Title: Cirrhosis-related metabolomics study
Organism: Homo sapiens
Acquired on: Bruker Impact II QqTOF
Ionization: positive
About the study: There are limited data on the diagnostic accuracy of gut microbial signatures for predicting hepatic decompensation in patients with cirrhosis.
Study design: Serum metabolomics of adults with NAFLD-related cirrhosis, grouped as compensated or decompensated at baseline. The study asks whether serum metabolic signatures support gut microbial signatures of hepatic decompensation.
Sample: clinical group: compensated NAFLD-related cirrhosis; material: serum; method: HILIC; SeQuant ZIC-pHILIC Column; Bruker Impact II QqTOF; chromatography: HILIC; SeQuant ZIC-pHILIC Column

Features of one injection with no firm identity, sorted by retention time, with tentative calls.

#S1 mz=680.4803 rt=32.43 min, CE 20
607.3942 [20] "C38H56O4P+ (C4H11N lost)" / 608.4016 [10] / 663.4565 [100] "C42H64O4P+ (NH3 lost)" / 664.4622 [52]
665.4636 [16]
ID: [M+NH4]+ of C42H63O4P; best candidate, uncertain: Tris(2,4-di-tert-butylphenyl)phosphate, CC(C)(C)c1ccc(OP(=O)(Oc2ccc(C(C)(C)C)cc2C(C)(C)C)Oc2ccc(C(C)(C)C)cc2C(C)(C)C)c(C(C)(C)C)c1. Confidence 0.51.
Structure candidates for C42H63O4P [M+NH4]+, most likely first: Tris(2,4-di-tert-butylphenyl)phosphate, CC(C)(C)c1ccc(OP(=O)(Oc2ccc(C(C)(C)C)cc2C(C)(C)C)Oc2ccc(C(C)(C)C)cc2C(C)(C)C)c(C(C)(C)C)c1 0.51; none of these 0.49

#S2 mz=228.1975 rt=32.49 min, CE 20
67.0549 [58] "C5H7+ (C8H19NO2 lost)" / 81.0713 [69] "C6H9+ (C7H17NO2 lost)" / 95.0860 [100] "C7H11+ (C6H15NO2 lost)" / 109.1020 [86] "C8H13+ (C5H13NO2 lost)"
ID: Ion formula C13H26NO2+; adduct and structure open. A better scan would help confirm this. Confidence 0.93.

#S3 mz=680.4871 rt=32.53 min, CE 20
607.3956 [17] "C38H56O4P+ (C4H11N lost)" / 663.4532 [100] "C42H64O4P+ (NH3 lost)" / 664.4633 [44] / 665.4612 [12]
ID: [M+NH4]+ of C42H63O4P; best candidate, uncertain: Tris(2,4-di-tert-butylphenyl)phosphate, CC(C)(C)c1ccc(OP(=O)(Oc2ccc(C(C)(C)C)cc2C(C)(C)C)Oc2ccc(C(C)(C)C)cc2C(C)(C)C)c(C(C)(C)C)c1. Confidence 0.51.
Structure candidates for C42H63O4P [M+NH4]+, most likely first: Tris(2,4-di-tert-butylphenyl)phosphate, CC(C)(C)c1ccc(OP(=O)(Oc2ccc(C(C)(C)C)cc2C(C)(C)C)Oc2ccc(C(C)(C)C)cc2C(C)(C)C)c(C(C)(C)C)c1 0.51; none of these 0.49

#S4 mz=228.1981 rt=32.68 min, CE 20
67.0554 [47] "C5H7+ (C8H19NO2 lost)" / 81.0713 [41] "C6H9+ (C7H17NO2 lost)" / 83.0872 [43] "C6H11+ (C7H15NO2 lost)" / 95.0869 [100] "C7H11+ (C6H15NO2 lost)"
109.1024 [47] "C8H13+ (C5H13NO2 lost)"
ID: Tentative composition C13H26NO2+. A better scan would help confirm this. Confidence 0.85.

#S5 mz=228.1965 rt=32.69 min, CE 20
67.0558 [55] "C5H7+ (C8H19NO2 lost)" / 81.0698 [56] "C6H9+ (C7H17NO2 lost)" / 83.0871 [58] "C6H11+ (C7H15NO2 lost)" / 95.0869 [100] "C7H11+ (C6H15NO2 lost)"
ID: Ion formula C13H26NO2+; adduct and structure open. A better scan would help confirm this. Confidence 0.98.

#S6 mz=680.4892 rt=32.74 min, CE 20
607.3933 [23] "C38H56O4P+ (C4H11N lost)" / 663.4550 [100] "C42H64O4P+ (NH3 lost)" / 664.4609 [48] / 665.4626 [14]
ID: [M+NH4]+ of C42H63O4P; best candidate, uncertain: Tris(2,4-di-tert-butylphenyl)phosphate, CC(C)(C)c1ccc(OP(=O)(Oc2ccc(C(C)(C)C)cc2C(C)(C)C)Oc2ccc(C(C)(C)C)cc2C(C)(C)C)c(C(C)(C)C)c1. Confidence 0.51.
Structure candidates for C42H63O4P [M+NH4]+, most likely first: Tris(2,4-di-tert-butylphenyl)phosphate, CC(C)(C)c1ccc(OP(=O)(Oc2ccc(C(C)(C)C)cc2C(C)(C)C)Oc2ccc(C(C)(C)C)cc2C(C)(C)C)c(C(C)(C)C)c1 0.51; none of these 0.49

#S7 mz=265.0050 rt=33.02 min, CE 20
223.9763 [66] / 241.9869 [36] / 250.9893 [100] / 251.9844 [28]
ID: Reads as inorganic or metal-containing ion. Confidence 0.80.

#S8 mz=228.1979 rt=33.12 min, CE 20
81.0706 [44] "C6H9+ (C7H17NO2 lost)" / 83.0867 [40] "C6H11+ (C7H15NO2 lost)" / 95.0867 [100] "C7H11+ (C6H15NO2 lost)" / 175.1471 [44] "C13H19+ (2 H2O + NH3 lost)"
ID: Ion formula C13H26NO2+; adduct and structure open. A better scan would help confirm this. Confidence 0.97.
